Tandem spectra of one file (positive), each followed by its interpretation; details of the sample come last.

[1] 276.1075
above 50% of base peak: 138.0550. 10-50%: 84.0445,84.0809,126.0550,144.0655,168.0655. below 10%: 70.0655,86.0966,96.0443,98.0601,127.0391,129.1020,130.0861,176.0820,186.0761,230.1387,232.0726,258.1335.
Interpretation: Likely N-Acetylmuramic Acid, CC(=O)NC1C(O)OC(CO)C(O)C1OC(C)C(=O)O (C11H19NO8, [M+H-H2O]+). Likely class: Organooxygen compounds. Observed at 22 s.
Candidates, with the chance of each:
0.71 N-Acetylmuramic Acid, CC(=O)NC1C(O)OC(CO)C(O)C1OC(C)C(=O)O as [M+H-H2O]+
0.17 CC(O)=NC1C2OCC(O2)C(O)C1OC(C)C(=O)O as [M+H]+
0.12 not listed

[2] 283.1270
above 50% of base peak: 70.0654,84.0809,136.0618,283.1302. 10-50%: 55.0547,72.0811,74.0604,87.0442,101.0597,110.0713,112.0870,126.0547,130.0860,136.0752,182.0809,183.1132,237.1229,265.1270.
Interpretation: Tentative composition C13H19N2O5+. A better scan would help confirm this. Observed at 27 s.

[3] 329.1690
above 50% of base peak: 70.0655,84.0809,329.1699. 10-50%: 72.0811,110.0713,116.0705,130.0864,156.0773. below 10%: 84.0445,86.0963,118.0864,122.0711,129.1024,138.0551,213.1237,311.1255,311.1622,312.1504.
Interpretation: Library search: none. No formula scored well. Fragments with one fitting formula: 110.0713 C5H8N3+, 84.0809 C5H10N+, 70.0655 C4H8N+. Often a marker: 110.0713 (histidine immonium), 84.0809 (lysine or pipecolate immonium), 70.0655 (proline immonium); isomers are possible. Observed at 29 s.

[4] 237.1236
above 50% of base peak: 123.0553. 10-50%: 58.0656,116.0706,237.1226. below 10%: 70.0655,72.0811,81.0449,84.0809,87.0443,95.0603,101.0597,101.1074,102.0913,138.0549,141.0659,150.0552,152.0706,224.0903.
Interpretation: Tentative composition C12H17N2O3+. A better scan would help confirm this. Observed at 25 s.

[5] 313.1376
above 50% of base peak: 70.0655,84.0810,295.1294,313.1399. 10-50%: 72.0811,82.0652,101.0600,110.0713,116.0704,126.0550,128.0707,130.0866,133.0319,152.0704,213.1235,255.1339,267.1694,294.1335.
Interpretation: Tentative composition C14H21N2O6+. Observed at 27 s.
Candidates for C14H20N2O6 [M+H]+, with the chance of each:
0.12 O=C(O)CCC(=O)N1CCCC1C(=O)N1CCCC1C(=O)O (in silico)
0.88 not listed

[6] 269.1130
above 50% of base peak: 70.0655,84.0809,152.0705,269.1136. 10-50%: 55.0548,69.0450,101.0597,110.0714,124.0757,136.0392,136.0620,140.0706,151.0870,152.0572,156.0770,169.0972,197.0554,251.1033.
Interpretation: Ion C12H17N2O5+, likely [M+H]+ of C12H16N2O5; structure open. Observed at 28 s.

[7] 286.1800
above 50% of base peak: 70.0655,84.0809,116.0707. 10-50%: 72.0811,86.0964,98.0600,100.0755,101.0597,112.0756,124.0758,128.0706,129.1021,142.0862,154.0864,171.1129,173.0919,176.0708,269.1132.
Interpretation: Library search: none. Tentative formulas, best first: C18H24NO2+ (77% of fragment height). The first would be C18H23NO2 as [M+H]+. Fragments with one fitting formula: 116.0707 C5H10NO2+, 84.0809 C5H10N+, 70.0655 C4H8N+. Often a marker: 84.0809 (lysine or pipecolate immonium), 70.0655 (proline immonium); isomers are possible. Observed at 28 s.

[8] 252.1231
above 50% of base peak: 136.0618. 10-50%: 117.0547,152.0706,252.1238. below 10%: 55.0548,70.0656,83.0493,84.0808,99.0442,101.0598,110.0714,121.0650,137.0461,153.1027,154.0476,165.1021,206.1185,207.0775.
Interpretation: The ion is C13H18NO4+. A better scan would help confirm this. Observed at 29 s.

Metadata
Sample origin: Mus musculus
MS platform: Q Exactive
Treatment: BBS (control)
Extract: methanol-water (1:1)
Sleep: ad libitum
Time: pre sleep deprivation
Strain: C57BL/6N
Latitude and longitude as deposited: 42.06 N, 87.67 W
Method: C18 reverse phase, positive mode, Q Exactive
Material: stool
Data set: ONR Primary - Stool
Accession: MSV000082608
